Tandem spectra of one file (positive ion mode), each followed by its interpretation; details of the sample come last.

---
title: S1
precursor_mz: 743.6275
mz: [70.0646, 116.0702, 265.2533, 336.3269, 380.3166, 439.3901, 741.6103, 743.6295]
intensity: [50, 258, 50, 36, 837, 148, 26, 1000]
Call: Low-mass fragments fit 116.0702 C5H10NO2+, 70.0646 C4H8N+. Candidate ion formulas, none certain: C46H83N2O5+ (100% of fragment height). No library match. Retention time: 22.6 min.

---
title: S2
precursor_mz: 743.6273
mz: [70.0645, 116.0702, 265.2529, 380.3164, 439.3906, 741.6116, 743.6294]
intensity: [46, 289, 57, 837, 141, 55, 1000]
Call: Low-mass fragments fit 116.0702 C5H10NO2+, 70.0645 C4H8N+. Candidate ion formulas, none certain: C46H83N2O5+ (92% of fragment height). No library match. Retention time: 22.2 min.

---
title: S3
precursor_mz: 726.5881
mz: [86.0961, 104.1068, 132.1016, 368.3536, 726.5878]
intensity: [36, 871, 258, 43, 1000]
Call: Tentative composition C42H80NO8+. Retention time: 22.5 min.
Peak assignments: 86.0961 C5H12N+; 104.1068 C5H14NO+; 132.1016 C6H14NO2+; 726.5878 precursor

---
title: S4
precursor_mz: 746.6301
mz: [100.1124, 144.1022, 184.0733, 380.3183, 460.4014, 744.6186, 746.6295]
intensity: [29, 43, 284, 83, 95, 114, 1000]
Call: Low-mass fragments fit 144.1022 C7H14NO2+, 100.1124 C6H14N+. Formula: undetermined. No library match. Retention time: 23.7 min.

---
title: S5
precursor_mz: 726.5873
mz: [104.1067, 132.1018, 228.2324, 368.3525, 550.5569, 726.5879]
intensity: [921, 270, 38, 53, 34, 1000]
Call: Tentative composition C42H80NO8+. Retention time: 22.5 min.
Peak assignments: 104.1067 C5H14NO+; 132.1018 C6H14NO2+; 228.2324 C14H30NO+; 368.3525 C23H46NO2+; 726.5879 precursor

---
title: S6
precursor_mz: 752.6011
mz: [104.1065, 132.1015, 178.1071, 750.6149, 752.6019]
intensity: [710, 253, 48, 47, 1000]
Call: Tentative composition C44H82NO8+. Retention time: 22.4 min.
Peak assignments: 104.1065 C5H14NO+; 132.1015 C6H14NO2+; 178.1071 C7H16NO4+; 752.6019 precursor

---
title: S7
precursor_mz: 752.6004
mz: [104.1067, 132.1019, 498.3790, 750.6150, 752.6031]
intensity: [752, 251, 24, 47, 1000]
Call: Tentative composition C44H82NO8+. Retention time: 22.5 min.
Peak assignments: 104.1067 C5H14NO+; 132.1019 C6H14NO2+; 752.6031 precursor

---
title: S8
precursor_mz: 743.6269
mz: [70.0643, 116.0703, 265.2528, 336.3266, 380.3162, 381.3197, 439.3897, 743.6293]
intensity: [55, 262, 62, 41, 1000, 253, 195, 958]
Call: Low-mass fragments fit 116.0703 C5H10NO2+, 70.0643 C4H8N+. Formula: undetermined. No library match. Retention time: 22.4 min.

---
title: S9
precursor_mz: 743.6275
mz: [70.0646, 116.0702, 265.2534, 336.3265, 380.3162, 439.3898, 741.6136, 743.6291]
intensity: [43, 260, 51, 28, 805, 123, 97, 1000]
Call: Low-mass fragments fit 116.0702 C5H10NO2+, 70.0646 C4H8N+. Candidate ion formulas, none certain: C46H83N2O5+ (96% of fragment height). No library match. Retention time: 22.1 min.

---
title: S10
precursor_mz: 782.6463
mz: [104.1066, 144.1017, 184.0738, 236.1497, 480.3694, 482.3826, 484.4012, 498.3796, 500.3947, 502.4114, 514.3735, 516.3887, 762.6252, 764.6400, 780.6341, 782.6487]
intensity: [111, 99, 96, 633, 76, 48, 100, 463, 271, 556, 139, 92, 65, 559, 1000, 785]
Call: Low-mass fragments fit 144.1017 C7H14NO2+, 104.1066 C5H14NO+. Formula: undetermined. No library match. Retention time: 22.5 min.

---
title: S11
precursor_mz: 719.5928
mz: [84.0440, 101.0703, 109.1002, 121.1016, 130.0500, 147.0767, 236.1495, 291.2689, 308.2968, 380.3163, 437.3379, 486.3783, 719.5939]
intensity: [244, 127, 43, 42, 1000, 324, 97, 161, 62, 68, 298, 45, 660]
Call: Tentative composition C43H79N2O6+. Estimated probability 0.69. Retention time: 23.2 min.
Candidates for C43H78N2O6 [M+H]+, with the chance of each: CCCCCCCCC=CCCCCCCCC(=O)OC(CCCCCCCC=CCCCCCCCC)CC(=O)NC(CCC(N)=O)C(=O)O (in silico), p=11%; CCCCCCCCC=CCCCCCCCC(=O)OC(C=CCCCCCCCC)CCCCCCCCC(=O)NC(CCC(N)=O)C(=O)O (in silico), p=3%; CCCCCCC=CCCCCCCCC(=O)OC(CCCC=CCCCCCCCC)CCCCCCCC(=O)NC(CCC(N)=O)C(=O)O (in silico), p=3%; something else, p=83%
Peak assignments: 84.0440 C4H6NO+; 101.0703 C4H9N2O+; 109.1002 C8H13+; 121.1016 C9H13+; 130.0500 C5H8NO3+; 147.0767 C5H11N2O3+; 236.1495 C10H22NO5+; 291.2689 C20H35O+; 380.3163 C23H42NO3+; 437.3379 C25H45N2O4+; 486.3783 C27H52NO6+; 719.5939 precursor

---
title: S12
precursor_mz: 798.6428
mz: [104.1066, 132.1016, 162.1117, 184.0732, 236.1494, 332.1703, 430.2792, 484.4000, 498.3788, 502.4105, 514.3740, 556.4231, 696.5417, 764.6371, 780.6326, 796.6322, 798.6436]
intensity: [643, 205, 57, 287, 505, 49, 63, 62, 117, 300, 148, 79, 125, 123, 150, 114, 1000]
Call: Precursor loses H2O to 780.6326. Low-mass fragments fit 104.1066 C5H14NO+. Commonly read as 104.1066 (choline), though other structures fit. Formula: undetermined. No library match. Retention time: 22.0 min.

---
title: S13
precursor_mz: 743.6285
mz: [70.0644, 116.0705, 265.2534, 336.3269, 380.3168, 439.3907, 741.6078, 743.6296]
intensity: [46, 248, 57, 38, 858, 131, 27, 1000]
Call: Low-mass fragments fit 116.0705 C5H10NO2+, 70.0644 C4H8N+. Candidate ion formulas, none certain: C46H83N2O5+ (91% of fragment height). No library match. Retention time: 22.7 min.

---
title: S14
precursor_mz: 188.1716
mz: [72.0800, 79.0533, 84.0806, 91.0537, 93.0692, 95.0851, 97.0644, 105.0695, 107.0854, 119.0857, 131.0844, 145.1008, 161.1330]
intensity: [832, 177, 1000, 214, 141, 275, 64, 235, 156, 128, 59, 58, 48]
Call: Formula: undetermined. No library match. Retention time: 24.3 min.

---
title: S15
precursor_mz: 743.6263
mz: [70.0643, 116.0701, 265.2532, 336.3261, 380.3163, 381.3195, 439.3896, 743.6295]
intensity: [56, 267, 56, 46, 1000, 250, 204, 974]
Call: Low-mass fragments fit 116.0701 C5H10NO2+, 70.0643 C4H8N+. Formula: undetermined. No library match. Retention time: 22.4 min.

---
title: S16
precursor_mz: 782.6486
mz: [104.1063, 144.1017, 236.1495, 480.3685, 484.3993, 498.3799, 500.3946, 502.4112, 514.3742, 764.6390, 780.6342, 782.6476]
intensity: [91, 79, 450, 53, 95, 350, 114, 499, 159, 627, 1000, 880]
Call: Precursor loses H2O to 764.6390. Low-mass fragments fit 144.1017 C7H14NO2+, 104.1063 C5H14NO+. Formula: undetermined. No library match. Retention time: 22.6 min.

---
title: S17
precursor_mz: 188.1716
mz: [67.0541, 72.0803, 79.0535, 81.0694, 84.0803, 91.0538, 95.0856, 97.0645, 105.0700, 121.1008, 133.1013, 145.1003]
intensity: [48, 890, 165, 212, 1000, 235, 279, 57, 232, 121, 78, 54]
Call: Formula: undetermined. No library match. Retention time: 24.3 min.

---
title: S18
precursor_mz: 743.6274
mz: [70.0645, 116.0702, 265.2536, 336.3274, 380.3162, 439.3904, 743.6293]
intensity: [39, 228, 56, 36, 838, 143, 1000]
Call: Low-mass fragments fit 116.0702 C5H10NO2+. Candidate ion formulas, none certain: C46H83N2O5+ (84% of fragment height). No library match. Retention time: 22.6 min.

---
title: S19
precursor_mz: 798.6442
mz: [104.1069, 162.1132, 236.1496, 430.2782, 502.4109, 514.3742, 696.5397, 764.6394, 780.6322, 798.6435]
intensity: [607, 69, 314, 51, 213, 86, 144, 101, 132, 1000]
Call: Precursor loses H2O to 780.6322. Low-mass fragments fit 104.1069 C5H14NO+. Commonly read as 104.1069 (choline), though other structures fit. Formula: undetermined. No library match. Retention time: 22.1 min.

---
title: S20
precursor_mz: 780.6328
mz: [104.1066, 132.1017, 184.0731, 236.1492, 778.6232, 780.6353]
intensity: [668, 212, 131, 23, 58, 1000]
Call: Tentative composition C46H86NO8+. Retention time: 23.5 min.
Peak assignments: 104.1066 C5H14NO+; 132.1017 C6H14NO2+; 184.0731 C9H12O4+•; 780.6353 precursor

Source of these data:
Organism: Dichothrix
MS platform: impact II
Preparation in this study: Organic extracts (MeOH; BuOH and EtOAc fractions of Dichothrix) analyzed by LC-MS/MS on a Bruker impact II.
Extract: butanol
Data set: Sea Urchin Feeding studies
Accession: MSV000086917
